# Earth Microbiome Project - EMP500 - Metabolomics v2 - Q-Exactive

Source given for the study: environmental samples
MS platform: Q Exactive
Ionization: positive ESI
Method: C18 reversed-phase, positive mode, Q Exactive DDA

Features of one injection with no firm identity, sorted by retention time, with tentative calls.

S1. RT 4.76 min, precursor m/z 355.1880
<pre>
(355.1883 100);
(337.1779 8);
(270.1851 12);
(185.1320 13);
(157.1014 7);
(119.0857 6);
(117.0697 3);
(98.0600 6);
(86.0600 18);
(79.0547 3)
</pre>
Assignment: Neutral losses: H2O to 337.1779. Composition C20H28NaO4+; not identified further. Another ion of the same compound would help confirm this. (p = 0.98)

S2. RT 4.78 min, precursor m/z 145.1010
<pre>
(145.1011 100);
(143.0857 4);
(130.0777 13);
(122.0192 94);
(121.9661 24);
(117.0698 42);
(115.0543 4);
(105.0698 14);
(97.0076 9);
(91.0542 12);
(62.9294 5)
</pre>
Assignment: Neutral losses: C2H4 to 117.0698. Main product ions: 117.0698 C9H9+, 115.0543 C9H7+, 105.0698 C8H9+, 91.0542 C7H7+. Composition C11H13+; not identified further.

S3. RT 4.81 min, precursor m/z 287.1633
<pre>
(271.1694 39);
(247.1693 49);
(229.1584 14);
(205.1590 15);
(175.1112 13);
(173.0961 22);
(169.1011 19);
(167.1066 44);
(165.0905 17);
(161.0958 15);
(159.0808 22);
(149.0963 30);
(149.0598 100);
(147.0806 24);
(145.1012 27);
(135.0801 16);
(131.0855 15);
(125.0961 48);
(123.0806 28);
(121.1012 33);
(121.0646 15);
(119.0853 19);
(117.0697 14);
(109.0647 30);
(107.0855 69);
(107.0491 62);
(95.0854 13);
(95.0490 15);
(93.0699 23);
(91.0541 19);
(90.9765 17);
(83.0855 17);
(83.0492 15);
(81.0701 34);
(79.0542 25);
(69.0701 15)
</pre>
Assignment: Composition C18H23O3+; not identified further. A better scan would help confirm this. (p = 0.93)

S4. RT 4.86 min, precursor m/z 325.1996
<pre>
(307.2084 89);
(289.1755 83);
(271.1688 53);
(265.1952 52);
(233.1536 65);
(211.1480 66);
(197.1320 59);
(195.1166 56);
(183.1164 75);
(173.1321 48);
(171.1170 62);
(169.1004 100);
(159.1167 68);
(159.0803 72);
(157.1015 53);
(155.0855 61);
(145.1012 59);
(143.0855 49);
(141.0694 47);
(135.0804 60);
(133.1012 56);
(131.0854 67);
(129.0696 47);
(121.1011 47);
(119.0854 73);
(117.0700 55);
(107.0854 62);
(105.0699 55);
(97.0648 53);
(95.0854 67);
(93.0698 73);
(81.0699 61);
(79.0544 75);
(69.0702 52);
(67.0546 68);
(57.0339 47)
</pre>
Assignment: Neutral losses: 3 H2O to 271.1688. Ion formula probably C18H29O5+. A better scan would help confirm this. (p = 0.70)

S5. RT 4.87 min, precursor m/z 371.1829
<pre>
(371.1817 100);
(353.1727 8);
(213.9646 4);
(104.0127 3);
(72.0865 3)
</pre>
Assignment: Neutral losses: H2O to 353.1727. Composition C20H28NaO5+; not identified further.

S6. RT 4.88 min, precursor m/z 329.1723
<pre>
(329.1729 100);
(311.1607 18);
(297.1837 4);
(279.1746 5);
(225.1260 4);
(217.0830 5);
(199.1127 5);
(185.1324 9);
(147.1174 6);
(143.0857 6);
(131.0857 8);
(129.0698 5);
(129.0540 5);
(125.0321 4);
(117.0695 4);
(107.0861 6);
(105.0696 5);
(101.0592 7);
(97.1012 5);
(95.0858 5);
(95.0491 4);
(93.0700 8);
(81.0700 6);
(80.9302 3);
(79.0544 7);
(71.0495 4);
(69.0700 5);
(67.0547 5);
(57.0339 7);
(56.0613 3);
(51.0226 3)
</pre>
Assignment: Neutral losses: H2O to 311.1607. Main product ions: 311.1607 C18H24NaO3+, 185.1324 C14H17+. Ion formula probably C18H26NaO4+. (p = 0.56)

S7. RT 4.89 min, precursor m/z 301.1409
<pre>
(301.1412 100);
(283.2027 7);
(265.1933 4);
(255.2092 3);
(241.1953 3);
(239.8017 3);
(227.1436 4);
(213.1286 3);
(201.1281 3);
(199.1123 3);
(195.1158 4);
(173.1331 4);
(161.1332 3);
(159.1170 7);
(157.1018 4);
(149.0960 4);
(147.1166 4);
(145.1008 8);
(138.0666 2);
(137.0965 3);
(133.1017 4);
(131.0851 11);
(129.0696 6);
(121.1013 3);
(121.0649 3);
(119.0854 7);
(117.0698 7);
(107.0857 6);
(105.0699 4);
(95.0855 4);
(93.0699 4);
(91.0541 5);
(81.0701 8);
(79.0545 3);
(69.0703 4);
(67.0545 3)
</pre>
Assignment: Ion formula probably C16H22NaO4+. (p = 0.80)

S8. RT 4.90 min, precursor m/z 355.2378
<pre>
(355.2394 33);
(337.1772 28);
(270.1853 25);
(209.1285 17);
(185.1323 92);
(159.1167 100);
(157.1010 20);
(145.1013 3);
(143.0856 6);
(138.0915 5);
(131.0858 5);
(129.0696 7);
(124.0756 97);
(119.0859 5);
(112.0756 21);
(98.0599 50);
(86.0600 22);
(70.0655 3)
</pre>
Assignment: Ion formula probably C22H31N2O2+. (p = 0.77)

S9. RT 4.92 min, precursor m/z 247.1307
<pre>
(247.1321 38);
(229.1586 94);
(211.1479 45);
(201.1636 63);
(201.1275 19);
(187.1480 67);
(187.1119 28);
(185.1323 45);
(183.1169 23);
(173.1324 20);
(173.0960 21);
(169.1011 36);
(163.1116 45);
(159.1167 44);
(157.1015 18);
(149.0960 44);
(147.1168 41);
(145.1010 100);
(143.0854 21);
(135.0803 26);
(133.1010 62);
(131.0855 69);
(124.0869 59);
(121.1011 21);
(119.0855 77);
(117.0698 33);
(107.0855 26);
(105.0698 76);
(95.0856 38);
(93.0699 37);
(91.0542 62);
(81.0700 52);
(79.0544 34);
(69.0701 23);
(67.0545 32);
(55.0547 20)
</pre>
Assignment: Fragments with one fitting formula: 119.0855 C9H11+, 105.0698 C8H9+, 91.0542 C7H7+. Commonly read as 91.0542 (benzyl or tropylium), though other structures fit. No formula scored well. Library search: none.

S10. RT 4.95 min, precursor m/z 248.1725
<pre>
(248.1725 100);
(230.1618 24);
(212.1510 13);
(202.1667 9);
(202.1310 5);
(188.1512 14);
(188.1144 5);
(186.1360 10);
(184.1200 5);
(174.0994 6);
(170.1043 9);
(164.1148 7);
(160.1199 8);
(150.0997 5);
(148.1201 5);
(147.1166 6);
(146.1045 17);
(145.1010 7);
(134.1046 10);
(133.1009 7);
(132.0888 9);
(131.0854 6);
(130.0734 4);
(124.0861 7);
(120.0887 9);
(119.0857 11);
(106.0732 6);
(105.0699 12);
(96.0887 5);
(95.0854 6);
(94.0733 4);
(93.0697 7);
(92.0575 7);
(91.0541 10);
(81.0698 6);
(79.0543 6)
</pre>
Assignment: Neutral losses: H2O to 230.1618, 2 H2O to 212.1510, CH2O2 to 202.1667, C2H4O2 to 188.1512. Fragments with one fitting formula: 95.0854 C7H11+, 93.0697 C7H9+, 79.0543 C6H7+. No formula scored well. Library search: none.

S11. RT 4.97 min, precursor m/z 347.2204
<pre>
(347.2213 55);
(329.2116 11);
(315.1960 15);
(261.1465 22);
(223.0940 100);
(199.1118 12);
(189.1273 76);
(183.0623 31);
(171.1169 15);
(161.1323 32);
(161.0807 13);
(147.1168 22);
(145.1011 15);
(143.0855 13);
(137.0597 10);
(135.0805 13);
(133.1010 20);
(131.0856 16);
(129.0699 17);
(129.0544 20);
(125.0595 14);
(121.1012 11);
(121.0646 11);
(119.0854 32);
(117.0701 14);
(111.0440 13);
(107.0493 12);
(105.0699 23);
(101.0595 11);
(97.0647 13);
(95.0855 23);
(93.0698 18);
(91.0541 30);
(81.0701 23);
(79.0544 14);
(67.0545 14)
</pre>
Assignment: Ion C21H31O4+, likely [M+H]+ of C21H30O4; structure open. (p = 0.73)

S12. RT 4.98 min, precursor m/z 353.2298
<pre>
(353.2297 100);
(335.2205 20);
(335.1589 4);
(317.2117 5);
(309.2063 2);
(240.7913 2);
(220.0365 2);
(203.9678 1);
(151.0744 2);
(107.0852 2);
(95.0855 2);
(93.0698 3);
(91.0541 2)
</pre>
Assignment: Ion formula probably C18H34NaO5+.

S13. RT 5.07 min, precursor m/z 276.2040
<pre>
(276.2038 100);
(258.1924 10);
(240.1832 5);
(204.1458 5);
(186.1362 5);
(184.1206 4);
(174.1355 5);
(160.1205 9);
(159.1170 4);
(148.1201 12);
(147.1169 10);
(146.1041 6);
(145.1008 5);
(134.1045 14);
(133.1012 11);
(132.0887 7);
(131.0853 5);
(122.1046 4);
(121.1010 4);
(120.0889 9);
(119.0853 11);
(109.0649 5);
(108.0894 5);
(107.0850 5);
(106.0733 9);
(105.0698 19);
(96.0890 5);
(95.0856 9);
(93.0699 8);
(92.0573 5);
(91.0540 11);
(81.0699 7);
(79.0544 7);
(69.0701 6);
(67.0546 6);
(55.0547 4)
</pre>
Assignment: Neutral losses: H2O to 258.1924, 2 H2O to 240.1832. Composition C18H27O2+; not identified further. The selected precursor is its M+1 isotope peak. (p = 0.97)

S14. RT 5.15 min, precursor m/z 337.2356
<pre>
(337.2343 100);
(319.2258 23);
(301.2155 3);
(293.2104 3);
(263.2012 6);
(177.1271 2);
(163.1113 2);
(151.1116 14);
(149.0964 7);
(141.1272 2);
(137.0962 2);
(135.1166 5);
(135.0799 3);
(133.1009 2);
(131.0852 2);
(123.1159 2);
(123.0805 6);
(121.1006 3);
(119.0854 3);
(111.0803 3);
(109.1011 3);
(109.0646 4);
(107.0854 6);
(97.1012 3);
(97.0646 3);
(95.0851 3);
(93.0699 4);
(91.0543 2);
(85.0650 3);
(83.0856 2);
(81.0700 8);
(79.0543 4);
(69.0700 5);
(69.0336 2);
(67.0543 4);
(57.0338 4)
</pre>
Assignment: Neutral losses: H2O to 319.2258, 2 H2O to 301.2155. Ion formula probably C18H34NaO4+. This spectrum alone may not be enough to confirm it. (p = 0.73)

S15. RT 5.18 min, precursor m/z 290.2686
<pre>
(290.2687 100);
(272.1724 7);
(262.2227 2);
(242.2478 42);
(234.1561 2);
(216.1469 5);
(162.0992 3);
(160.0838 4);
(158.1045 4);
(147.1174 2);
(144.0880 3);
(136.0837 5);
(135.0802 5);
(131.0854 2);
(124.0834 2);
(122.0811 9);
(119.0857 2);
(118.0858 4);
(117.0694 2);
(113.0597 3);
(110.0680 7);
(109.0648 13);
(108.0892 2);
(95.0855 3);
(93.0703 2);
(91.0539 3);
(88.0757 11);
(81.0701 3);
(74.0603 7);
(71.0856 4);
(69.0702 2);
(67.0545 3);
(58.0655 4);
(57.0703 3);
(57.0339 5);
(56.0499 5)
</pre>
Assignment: Peaks explained: 242.2478 C15H32NO+, 122.0811 C4H12NO3+, 109.0648 C7H9O+, 88.0757 C4H10NO+. Ion formula probably C16H36NO3+. (p = 0.66)

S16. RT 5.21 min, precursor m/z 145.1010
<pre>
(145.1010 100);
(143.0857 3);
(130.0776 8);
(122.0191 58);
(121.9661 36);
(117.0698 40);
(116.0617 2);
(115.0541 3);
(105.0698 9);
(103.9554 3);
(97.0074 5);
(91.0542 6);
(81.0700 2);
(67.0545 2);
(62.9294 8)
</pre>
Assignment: Neutral losses: C2H4 to 117.0698. Composition C11H13+; not identified further. A better scan would help confirm this.
